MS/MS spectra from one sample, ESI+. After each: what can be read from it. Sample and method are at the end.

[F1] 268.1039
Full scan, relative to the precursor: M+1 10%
136.062, 100.0 C5H6N5+
268.104, 9.8 C10H14N5O4+ precursor
-> Tentative composition C10H14N5O4+. A better scan would help confirm this. It comes off at 156 s. Collision energy 32.
Possible structures for C10H13N5O4 [M+H]+ (probability): 2-(hydroxymethyl)-5-(2-imino-1H-purin-9-yl)oxolane-3,4-diol, N=c1nc2c(c[nH]1)ncn2C1OC(CO)C(O)C1O, p=0.10; Adenosine, Nc1ncnc2c1ncn2C1OC(CO)C(O)C1O, p=0.05; 2-(6-aminopurin-9-yl)-5-methoxyoxolane-3,4-diol, COC1OC(n2cnc3c(N)ncnc32)C(O)C1O, p=0.04; none of these, p=0.81

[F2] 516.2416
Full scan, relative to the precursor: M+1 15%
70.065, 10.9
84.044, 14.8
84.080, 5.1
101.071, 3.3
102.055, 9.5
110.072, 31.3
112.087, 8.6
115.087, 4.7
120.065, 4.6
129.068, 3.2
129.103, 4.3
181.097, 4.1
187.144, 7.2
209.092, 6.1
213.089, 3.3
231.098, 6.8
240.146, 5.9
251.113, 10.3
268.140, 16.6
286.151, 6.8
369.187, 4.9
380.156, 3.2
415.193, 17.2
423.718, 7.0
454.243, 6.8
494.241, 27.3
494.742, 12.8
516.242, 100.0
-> Fragments with one fitting formula: 129.103 C6H13N2O+, 120.065 C4H10NO3+, 115.087 C5H11N2O+, 112.087 C5H10N3+, 110.072 C5H8N3+, 102.055 C4H8NO2+, 101.071 C4H9N2O+, 84.080 C5H10N+, 84.044 C4H6NO+, 70.065 C4H8N+. Often a marker: 110.072 (histidine immonium), 84.080 (lysine or pipecolate immonium), 84.044 (glutamate or glutamine fragment); isomers are possible. It comes off at 162 s. Collision energy 32.

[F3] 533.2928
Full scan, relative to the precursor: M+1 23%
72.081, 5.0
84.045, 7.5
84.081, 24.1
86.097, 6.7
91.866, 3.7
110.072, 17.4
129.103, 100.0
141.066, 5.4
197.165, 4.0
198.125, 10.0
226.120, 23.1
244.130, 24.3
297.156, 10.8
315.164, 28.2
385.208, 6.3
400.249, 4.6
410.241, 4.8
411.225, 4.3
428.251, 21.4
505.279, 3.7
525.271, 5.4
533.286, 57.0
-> Fragments with one fitting formula: 141.066 C6H9N2O2+, 129.103 C6H13N2O+, 110.072 C5H8N3+, 86.097 C5H12N+, 84.081 C5H10N+, 84.045 C4H6NO+. Often a marker: 110.072 (histidine immonium), 84.081 (lysine or pipecolate immonium); isomers are possible. Tentative formulas, best first: C22H41N6O9+, score 0.15. It comes off at 155 s. Collision energy 32.

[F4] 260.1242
70.065, 10.9 C4H8N+
72.081, 15.0 C4H10N+
84.044, 5.6 C4H6NO+
84.081, 23.1 C5H10N+
85.028, 5.0 C4H5O2+
88.040, 10.5 C3H6NO2+
99.091, 3.4 C5H11N2+
102.055, 5.7 C4H8NO2+
112.087, 5.0 C5H10N3+
127.087, 9.3 C6H11N2O+
129.102, 6.2 C6H13N2O+
130.049, 6.1 C5H8NO3+
132.077, 5.8 C4H10N3O2+
142.086, 5.7 C7H12NO2+
147.113, 4.2 C6H15N2O2+
148.060, 4.2 C5H10NO4+
152.070, 6.8 C8H10NO2+
154.096, 6.4
175.119, 3.7
184.072, 3.8 C7H10N3O3+ (C3H8O2 lost)
185.079, 14.4 C7H11N3O3+•
187.108, 26.4 C8H15N2O3+ (C2H3NO2 lost)
198.088, 5.0 C8H12N3O3+ (C2H6O2 lost)
200.103, 30.1 C8H14N3O3+ (C2H4O2 lost)
228.098, 12.5 C9H14N3O4+ (CH4O lost)
239.149, 4.4
242.112, 5.5
260.124, 100.0 C10H18N3O5+ precursor
-> Tentative composition C10H18N3O5+. The spectrum may be mixed. It comes off at 160 s. Collision energy 32.

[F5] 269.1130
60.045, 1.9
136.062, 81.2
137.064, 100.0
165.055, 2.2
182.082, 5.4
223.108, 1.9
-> Composition C12H17N2O5+; not identified further. A better scan would help confirm this. The spectrum may be mixed. It comes off at 157 s. Collision energy 32.

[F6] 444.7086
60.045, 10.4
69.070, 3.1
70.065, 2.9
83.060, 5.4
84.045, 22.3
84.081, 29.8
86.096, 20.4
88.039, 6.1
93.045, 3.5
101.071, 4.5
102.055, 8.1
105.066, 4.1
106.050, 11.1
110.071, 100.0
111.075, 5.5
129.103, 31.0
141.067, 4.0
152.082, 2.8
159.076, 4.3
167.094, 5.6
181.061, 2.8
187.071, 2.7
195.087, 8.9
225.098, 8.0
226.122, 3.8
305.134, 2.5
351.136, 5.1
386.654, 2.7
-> Fragments with one fitting formula: 129.103 C6H13N2O+, 110.071 C5H8N3+, 106.050 C3H8NO3+, 102.055 C4H8NO2+, 88.039 C3H6NO2+, 86.096 C5H12N+, 84.081 C5H10N+, 84.045 C4H6NO+, 83.060 C4H7N2+, 60.045 C2H6NO+. Often a marker: 110.071 (histidine immonium), 86.096 (leucine or isoleucine immonium), 84.081 (lysine or pipecolate immonium); isomers are possible. The spectrum may be mixed. It comes off at 162 s. Collision energy 32.

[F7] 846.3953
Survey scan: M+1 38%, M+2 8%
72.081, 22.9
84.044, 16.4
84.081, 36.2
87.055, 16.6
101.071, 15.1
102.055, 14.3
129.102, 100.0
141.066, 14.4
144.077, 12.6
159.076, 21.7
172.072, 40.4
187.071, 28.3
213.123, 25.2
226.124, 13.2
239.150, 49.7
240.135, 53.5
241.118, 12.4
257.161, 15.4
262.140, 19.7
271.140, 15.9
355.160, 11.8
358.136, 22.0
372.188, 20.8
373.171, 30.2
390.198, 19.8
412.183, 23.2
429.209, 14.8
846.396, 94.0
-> Fragments with one fitting formula: 172.072 C6H10N3O3+, 159.076 C6H11N2O3+, 144.077 C5H10N3O2+, 141.066 C6H9N2O2+, 129.102 C6H13N2O+, 102.055 C4H8NO2+, 101.071 C4H9N2O+, 87.055 C3H7N2O+, 84.081 C5H10N+, 84.044 C4H6NO+, 72.081 C4H10N+. Often a marker: 84.081 (lysine or pipecolate immonium), 84.044 (glutamate or glutamine fragment); isomers are possible. It comes off at 160 s. Collision energy 32.

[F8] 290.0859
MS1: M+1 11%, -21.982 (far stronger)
56.050, 1.6 C3H6N+
60.056, 1.4
70.065, 8.5 C4H8N+
71.069, 1.3
72.081, 8.3 C4H10N+
84.045, 17.0 C4H6NO+
84.081, 2.8 C5H10N+
85.028, 2.4 C4H5O2+
102.055, 1.6 C4H8NO2+
110.071, 10.0 C5H8N3+
112.087, 4.0 C5H10N3+
115.087, 1.6 C5H11N2O+
129.102, 2.1
130.050, 1.9 C5H8NO3+
136.087, 1.0 C7H10N3+
138.091, 2.3 C8H12NO+
157.110, 3.3
175.119, 1.7
176.121, 1.4
183.113, 14.4
184.113, 1.6
199.072, 1.5 C8H11N2O4+ (C2H2N3Na lost)
221.104, 2.3 C10H13N4O2+ (NNaO2 lost)
223.156, 2.6
251.151, 2.2
267.147, 1.4
273.187, 1.0
290.086, 100.0 C10H13N5NaO4+ precursor
-> Likely Adenosine, Nc1ncnc2c1ncn2C1OC(CO)C(O)C1O or a close isomer (C10H13N5O4, [M+Na]+). This ion alone may not settle the call. It comes off at 158 s. Collision energy 32.

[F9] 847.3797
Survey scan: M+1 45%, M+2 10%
72.081, 44.8 C4H10N+
84.044, 17.0 C4H6NO+
84.081, 36.4 C5H10N+
101.071, 17.7 C4H9N2O+
102.055, 9.6 C4H8NO2+
127.050, 9.4 C5H7N2O2+
129.102, 100.0 C6H13N2O+
141.066, 10.6 C6H9N2O2+
145.061, 14.0 C5H9N2O3+
159.077, 12.3 C6H11N2O3+
173.055, 10.1 C6H9N2O4+
187.072, 12.8 C7H11N2O4+
213.124, 17.5 C10H17N2O3+
226.120, 11.2 C10H16N3O3+
239.150, 43.2 C11H19N4O2+
240.134, 47.6 C11H18N3O3+
244.130, 10.2 C11H14N7+
257.161, 11.6 C11H21N4O3+
262.140, 23.5 C10H20N3O5+
272.124, 10.7 C11H18N3O5+
355.162, 12.8
372.188, 18.4
373.172, 23.3
390.198, 13.4
412.183, 9.7
546.288, 16.7
661.316, 14.7
847.380, 95.3 C33H55N10O16+ precursor
-> Likely formula C33H54N10O16 ([M+H]+, ion C33H55N10O16+). Likely class: Carboxylic acids and derivatives. It comes off at 161 s. Collision energy 32.

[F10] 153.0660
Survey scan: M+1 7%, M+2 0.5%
84.960, 0.7
97.065, 0.7 C6H9O+ (CN2O lost)
108.045, 1.4 C6H6NO+ (CH3NO lost)
110.060, 1.5 C6H8NO+ (HNCO lost)
122.024, 0.8 C6H4NO2+ (CH5N lost)
136.039, 1.0 C7H6NO2+ (NH3 lost)
153.066, 100.0 C7H9N2O2+ precursor
-> [M+H]+ of C7H8N2O2, probably N1-Methyl-2-pyridone-5-carboxamide, Cn1cc(C(N)=O)ccc1=O. It comes off at 159 s. Collision energy 32.
Possible structures for C7H8N2O2 [M+H]+ (probability): N1-Methyl-2-pyridone-5-carboxamide, Cn1cc(C(N)=O)ccc1=O, p=0.72; none of these, p=0.28

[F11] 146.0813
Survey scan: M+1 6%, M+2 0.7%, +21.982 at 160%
86.060, 100.0 C4H8NO+ (C2H4O2 lost)
111.148, 7.6
-> Composition C6H12NO3+; not identified further. A better scan would help confirm this. It comes off at 156 s. Collision energy 32.
Possible structures for C6H11NO3 [M+H]+ (probability): 4-acetamidobutanoate, CC(=O)NCCCC(=O)O, p=0.13; Methyl aminolevulinate, COC(=O)CCC(=O)CN, p=0.05; none of these, p=0.82

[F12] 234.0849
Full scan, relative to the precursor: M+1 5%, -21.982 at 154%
56.050, 1.3 C3H6N+
60.045, 3.2 C2H6NO+
70.065, 2.4 C4H8N+
72.081, 1.6 C4H10N+
84.044, 5.0 C4H6NO+
84.081, 1.2 C5H10N+
102.055, 3.1 C4H8NO2+
105.065, 1.1 C3H9N2O2+
112.087, 1.6 C5H10N3+
115.087, 0.8 C5H11N2O+
120.081, 1.4 C8H10N+
129.102, 1.0 C6H13N2O+
130.051, 3.8 C5H8NO3+
140.070, 0.8
144.065, 0.8
145.049, 1.6
147.076, 3.1 C5H11N2O3+ (C4H2NNa lost)
158.081, 1.5 C7H12NO3+ (C2HN2Na lost)
170.080, 0.7
183.113, 1.3
186.077, 0.7
188.128, 1.0
198.113, 1.3
199.070, 1.0
204.087, 2.3
217.083, 1.4 C9H12N3NaO2+•
219.965, 0.7
234.085, 100.0 C9H13N3NaO3+ precursor
-> Likely formula C9H13N3O3 ([M+Na]+, ion C9H13N3NaO3+). Likely class: Carboxylic acids and derivatives. This ion alone may not settle the call. It comes off at 158 s. Collision energy 32.

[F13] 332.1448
60.045, 11.9 C2H6NO+
70.029, 32.3 C3H4NO+
70.065, 21.4 C4H8N+
72.081, 100.0 C4H10N+
73.085, 11.8
84.044, 60.6 C4H6NO+
84.081, 27.4 C5H10N+
98.096, 18.6 C6H12N+
102.055, 44.0 C4H8NO2+
110.072, 14.5 C5H8N3+
112.087, 13.4 C5H10N3+
129.102, 70.7 C6H13N2O+
130.051, 20.3 C5H8NO3+
130.106, 18.4
142.086, 46.0 C7H12NO2+
145.060, 18.9 C5H9N2O3+
151.047, 13.0
169.059, 28.2
173.056, 10.9 C6H9N2O4+
183.113, 48.1 C9H15N2O2+
184.115, 23.4
185.130, 11.7
226.119, 18.6 C10H16N3O3+
227.122, 10.8
229.119, 33.1 C10H17N2O4+
240.138, 14.7
257.112, 16.1
262.138, 11.4
-> Tentative composition C13H22N3O7+. The spectrum may be mixed. It comes off at 163 s. Collision energy 32.

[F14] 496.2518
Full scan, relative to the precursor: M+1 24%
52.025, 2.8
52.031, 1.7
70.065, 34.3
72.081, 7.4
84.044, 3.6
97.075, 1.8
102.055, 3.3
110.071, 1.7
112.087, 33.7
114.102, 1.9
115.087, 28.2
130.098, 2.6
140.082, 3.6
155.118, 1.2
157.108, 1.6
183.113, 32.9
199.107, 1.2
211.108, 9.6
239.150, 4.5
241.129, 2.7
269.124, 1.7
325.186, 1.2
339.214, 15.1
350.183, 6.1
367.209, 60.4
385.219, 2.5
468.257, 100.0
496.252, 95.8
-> Neutral losses: CO to 468.257, C5H7NO3 to 367.209. Fragments with one fitting formula: 115.087 C5H11N2O+, 112.087 C5H10N3+, 72.081 C4H10N+, 70.065 C4H8N+. Often a marker: 70.065 (proline immonium); isomers are possible. Tentative formulas, best first: C21H34N7O7+, score 0.12. It comes off at 157 s. Collision energy 32.

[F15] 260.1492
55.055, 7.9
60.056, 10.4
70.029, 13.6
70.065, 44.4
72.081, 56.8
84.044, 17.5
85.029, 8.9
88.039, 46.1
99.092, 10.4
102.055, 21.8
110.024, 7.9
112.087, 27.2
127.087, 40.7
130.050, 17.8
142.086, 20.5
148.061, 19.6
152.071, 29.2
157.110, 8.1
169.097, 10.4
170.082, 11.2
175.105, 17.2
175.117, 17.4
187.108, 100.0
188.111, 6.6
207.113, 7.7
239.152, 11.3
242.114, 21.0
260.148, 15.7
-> Composition C12H22NO5+; not identified further. A better scan would help confirm this. The spectrum may be mixed. It comes off at 156 s. Collision energy 32.

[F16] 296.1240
84.044, 100.0 C4H6NO+
84.081, 55.9 C5H10N+
85.040, 26.0 C3H5N2O+
87.055, 19.1 C3H7N2O+
88.040, 21.3 C3H6NO2+
102.055, 58.3 C4H8NO2+
110.071, 22.4 C5H8N3+
130.050, 18.2 C5H8NO3+
136.076, 28.2 C8H10NO+
141.066, 50.8 C6H9N2O2+
159.077, 40.7 C6H11N2O3+
165.056, 28.7
182.082, 25.3 C9H12NO3+
183.114, 17.7 C9H15N2O2+
187.072, 20.9 C7H11N2O4+
216.065, 43.9
226.102, 74.1
235.111, 27.5
237.087, 32.6 C11H13N2O4+ (C2H5NO lost)
239.110, 20.7
247.108, 23.6
261.102, 26.3
262.069, 37.7
270.773, 40.1
275.107, 23.4
279.100, 22.5
284.108, 66.8
293.124, 28.7
-> Tentatively Asparaginyl-Tyrosine, NC(=O)CC(N)C(=O)NC(Cc1ccc(O)cc1)C(=O)O or a related isomer (C13H17N3O5, [M+H]+). Likely class: Carboxylic acids and derivatives. The spectrum may be mixed. It comes off at 163 s. Collision energy 32.
Possible structures for C13H17N3O5 [M+H]+ (probability): Asparaginyl-Tyrosine, NC(=O)CC(N)C(=O)NC(Cc1ccc(O)cc1)C(=O)O, p=0.52; none of these, p=0.48

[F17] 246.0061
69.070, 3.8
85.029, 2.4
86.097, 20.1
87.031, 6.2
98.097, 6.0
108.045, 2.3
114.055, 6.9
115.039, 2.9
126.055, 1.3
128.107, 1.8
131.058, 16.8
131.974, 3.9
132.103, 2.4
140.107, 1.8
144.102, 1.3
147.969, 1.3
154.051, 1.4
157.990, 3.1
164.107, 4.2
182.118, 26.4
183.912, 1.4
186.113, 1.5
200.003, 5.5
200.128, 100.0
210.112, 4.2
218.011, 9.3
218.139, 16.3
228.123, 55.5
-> No annotation. The spectrum may be mixed. It comes off at 153 s. Collision energy 32.

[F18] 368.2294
60.044, 1.5
72.081, 8.3 C4H10N+
83.060, 1.0
84.044, 5.4 C4H6NO+
84.081, 2.9
86.096, 13.7 C5H12N+
88.039, 1.3
95.060, 1.2
102.054, 1.2
106.051, 1.8
110.071, 38.5 C5H8N3+
129.102, 1.6
156.077, 100.0 C6H10N3O2+
185.165, 11.3 C10H21N2O+
209.141, 1.0
213.161, 1.6
269.161, 6.8 C12H21N4O3+ (C5H9NO lost)
368.230, 21.4 C17H30N5O4+ precursor
-> Likely formula C17H29N5O4 ([M+H]+, ion C17H30N5O4+). Likely class: Polypeptides. The spectrum may be mixed. It comes off at 161 s. Collision energy 32.
Possible structures for C17H29N5O4 [M+H]+ (probability): CCC(C)C(N)C(=O)NC(C(=O)NC(Cc1cnc[nH]1)C(=O)O)C(C)C, p=0.30; CC(C)CC(N)C(=O)NC(C(=O)NC(Cc1cnc[nH]1)C(=O)O)C(C)C, p=0.03; none of these, p=0.67

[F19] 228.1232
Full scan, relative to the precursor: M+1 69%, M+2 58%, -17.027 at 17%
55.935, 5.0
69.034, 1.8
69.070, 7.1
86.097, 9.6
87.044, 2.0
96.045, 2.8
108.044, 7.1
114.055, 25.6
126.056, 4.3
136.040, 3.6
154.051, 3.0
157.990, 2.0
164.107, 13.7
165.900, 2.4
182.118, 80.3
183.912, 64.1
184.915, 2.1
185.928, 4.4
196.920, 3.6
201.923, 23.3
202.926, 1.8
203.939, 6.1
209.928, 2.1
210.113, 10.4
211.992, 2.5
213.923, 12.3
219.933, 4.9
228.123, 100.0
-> Neutral losses: H2O to 210.113, CH2O2 to 182.118, CH2O2 + H2O to 164.107. Fragments with one fitting formula: 164.107 C10H14NO+, 126.056 C6H8NO2+, 114.055 C5H8NO2+, 108.044 C6H6NO+, 86.097 C5H12N+, 69.070 C5H9+. It comes off at 152 s. Collision energy 32.

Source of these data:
Organism: Homo sapiens
Mass spectrometer: Thermo Q Exactive HF-X Orbitrap
Clinical group: low semen quality
Birth outcome: Not-live birth
Material: seminal plasma
Sample: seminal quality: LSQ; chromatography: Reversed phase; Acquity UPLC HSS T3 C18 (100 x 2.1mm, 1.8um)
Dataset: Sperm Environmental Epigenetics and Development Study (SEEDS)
